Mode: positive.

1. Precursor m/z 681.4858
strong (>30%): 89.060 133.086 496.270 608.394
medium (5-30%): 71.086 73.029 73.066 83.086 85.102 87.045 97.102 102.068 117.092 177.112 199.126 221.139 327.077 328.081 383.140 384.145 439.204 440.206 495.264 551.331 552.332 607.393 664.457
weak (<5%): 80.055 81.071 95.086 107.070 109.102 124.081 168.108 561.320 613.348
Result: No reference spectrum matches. No confident formula. By mass alone: 133.086 C6H13O3+, 117.092 C6H13O2+, 89.060 C4H9O2+, 87.045 C4H7O2+, 85.102 C6H13+, 73.029 C3H5O2+. Commonly read as 133.086 (polyethylene glycol unit), 89.060 (polyethylene glycol unit), though other structures fit. Retention time: 14.0 min.

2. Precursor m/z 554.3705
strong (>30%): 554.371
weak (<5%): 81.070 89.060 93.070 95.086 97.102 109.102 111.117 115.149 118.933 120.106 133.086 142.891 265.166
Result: Likely siloxane background ion. This scan alone may not settle the call. Retention time: 13.9 min.

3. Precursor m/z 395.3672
strong (>30%): 159.117 [C12H15+] 395.368 [C29H47+ precursor]
medium (5-30%): 71.086 [C5H11+] 79.055 [C6H7+] 81.070 [C6H9+] 83.086 [C6H11+] 85.102 [C6H13+] 91.055 [C7H7+] 93.070 [C7H9+] 95.086 [C7H11+] 97.102 [C7H13+] 105.070 [C8H9+] 107.086 [C8H11+] 109.101 [C8H13+] 111.117 [C8H15+] 117.070 [C9H9+] 119.086 [C9H11+] 121.102 [C9H13+] 123.117 [C9H15+] 131.086 [C10H11+] 133.101 [C10H13+] 135.117 [C10H15+] 145.101 [C11H13+] 147.117 [C11H15+] 149.133 [C11H17+] 157.102 [C12H13+] 161.132 [C12H17+] 163.148 [C12H19+] 173.133 [C13H17+] 175.149 [C13H19+] 185.133 [C14H17+] 187.148 [C14H19+] 201.164 [C15H21+ loss of C14H26] 213.165 [C16H21+ loss of C13H26] 241.196 [C18H25+ loss of C11H22] 255.212 [C19H27+ loss of C10H20]
Result: Ion C29H47+, likely [M+H-2H2O]+ of C29H50O2; structure open. Class: Steroids and steroid derivatives. Retention time: 13.8 min.

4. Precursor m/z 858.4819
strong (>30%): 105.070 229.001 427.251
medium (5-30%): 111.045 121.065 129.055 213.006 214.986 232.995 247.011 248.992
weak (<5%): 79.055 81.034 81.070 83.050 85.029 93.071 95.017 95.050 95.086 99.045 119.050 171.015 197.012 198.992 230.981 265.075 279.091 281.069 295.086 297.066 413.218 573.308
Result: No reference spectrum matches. No confident formula. By mass alone: 129.055 C6H9O3+, 121.065 C8H9O+, 105.070 C8H9+. Retention time: 14.1 min.

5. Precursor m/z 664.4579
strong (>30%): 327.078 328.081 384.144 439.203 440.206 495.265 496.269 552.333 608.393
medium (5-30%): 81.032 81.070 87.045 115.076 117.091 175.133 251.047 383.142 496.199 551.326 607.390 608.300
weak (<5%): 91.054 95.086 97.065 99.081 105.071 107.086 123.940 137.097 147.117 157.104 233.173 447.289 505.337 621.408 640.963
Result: Ion formula probably C42H64O4P+. The selected precursor is its M+1 isotope peak. Retention time: 14.2 min.

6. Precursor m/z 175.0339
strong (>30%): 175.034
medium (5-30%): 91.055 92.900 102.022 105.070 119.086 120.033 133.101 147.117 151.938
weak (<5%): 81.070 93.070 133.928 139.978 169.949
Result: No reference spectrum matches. No confident formula. Retention time: 13.8 min.

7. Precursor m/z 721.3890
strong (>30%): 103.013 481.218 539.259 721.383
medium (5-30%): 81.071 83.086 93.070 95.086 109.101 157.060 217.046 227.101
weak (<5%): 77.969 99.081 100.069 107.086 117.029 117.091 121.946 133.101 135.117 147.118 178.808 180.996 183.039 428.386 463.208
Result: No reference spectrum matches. No confident formula. By mass alone: 109.101 C8H13+, 95.086 C7H11+, 93.070 C7H9+, 83.086 C6H11+. Retention time: 14.2 min.

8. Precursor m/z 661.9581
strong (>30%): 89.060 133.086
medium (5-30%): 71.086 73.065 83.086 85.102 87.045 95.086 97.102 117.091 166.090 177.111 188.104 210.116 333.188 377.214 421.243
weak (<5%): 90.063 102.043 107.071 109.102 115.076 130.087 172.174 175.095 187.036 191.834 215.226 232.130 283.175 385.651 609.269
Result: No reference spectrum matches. No confident formula. By mass alone: 133.086 C6H13O3+, 117.091 C6H13O2+, 97.102 C7H13+, 95.086 C7H11+, 89.060 C4H9O2+, 87.045 C4H7O2+, 85.102 C6H13+, 83.086 C6H11+, 73.065 C4H9O+. Commonly read as 133.086 (polyethylene glycol unit), 89.060 (polyethylene glycol unit), though other structures fit. Retention time: 14.0 min.

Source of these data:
Acquired on: Q Exactive
Run details: run type: blank
Dataset: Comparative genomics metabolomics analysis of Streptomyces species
